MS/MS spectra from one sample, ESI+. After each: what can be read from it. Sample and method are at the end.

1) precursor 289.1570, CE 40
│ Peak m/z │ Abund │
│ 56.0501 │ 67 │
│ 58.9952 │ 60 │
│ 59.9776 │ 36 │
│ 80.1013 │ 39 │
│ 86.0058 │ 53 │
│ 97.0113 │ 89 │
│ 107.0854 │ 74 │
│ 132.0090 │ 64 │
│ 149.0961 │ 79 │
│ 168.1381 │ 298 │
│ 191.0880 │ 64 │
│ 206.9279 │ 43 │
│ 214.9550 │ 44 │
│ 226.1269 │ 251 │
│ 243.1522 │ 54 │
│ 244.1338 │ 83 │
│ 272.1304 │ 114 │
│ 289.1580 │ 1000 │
Neutral losses: NH3 to 272.1304, CH2O2 to 243.1522. By mass alone: 149.0961 C10H13O+, 107.0854 C8H11+, 56.0501 C3H6N+. Retention time: 4.1 min.

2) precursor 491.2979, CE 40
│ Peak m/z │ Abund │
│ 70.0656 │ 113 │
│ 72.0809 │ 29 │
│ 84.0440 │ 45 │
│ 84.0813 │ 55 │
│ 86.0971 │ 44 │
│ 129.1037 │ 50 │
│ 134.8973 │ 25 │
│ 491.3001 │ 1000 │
Tentatively O=C1CCCCCNC(=O)CCCCCNC(=O)CCCCCNC(=O)CCCCCN1 (C24H44N4O4, [M+K]+). This ion alone may not settle the call. (p = 0.69). Retention time: 4.1 min.
Peak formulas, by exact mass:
  70.0656 = C4H8N+
  72.0809 = C4H10N+
  84.0440 = C4H6NO+
  84.0813 = C5H10N+
  86.0971 = C5H12N+
  491.3001 = precursor

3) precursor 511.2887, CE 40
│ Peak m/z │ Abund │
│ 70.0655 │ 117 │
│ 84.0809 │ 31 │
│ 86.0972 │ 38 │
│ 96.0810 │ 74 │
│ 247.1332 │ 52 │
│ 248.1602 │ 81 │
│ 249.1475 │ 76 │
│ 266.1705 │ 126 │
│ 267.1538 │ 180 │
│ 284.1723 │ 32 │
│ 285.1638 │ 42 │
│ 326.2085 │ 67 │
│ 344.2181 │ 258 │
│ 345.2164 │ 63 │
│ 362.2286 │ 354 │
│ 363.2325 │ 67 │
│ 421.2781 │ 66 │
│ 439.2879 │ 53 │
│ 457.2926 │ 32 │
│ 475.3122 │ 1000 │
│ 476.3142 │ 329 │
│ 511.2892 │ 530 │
Neutral losses: HCl to 475.3122. By mass alone: 96.0810 C6H10N+, 70.0655 C4H8N+. Retention time: 4.1 min.

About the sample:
Organism or sample type: Homo sapiens
Instrument: Thermo Q Exactive HF-X Orbitrap
Method: positive ion mode
Genotype: ESRP1 knockdown (shRNA)
Material: gastric cancer cells
Strain: SNU-668 Erastin-resistant
This injection: chromatography: Reversed phase; ACQUITY UPLC HSS T3 (100 x 2.1 mm, 1.8 µm); treatment: Knockout
Project: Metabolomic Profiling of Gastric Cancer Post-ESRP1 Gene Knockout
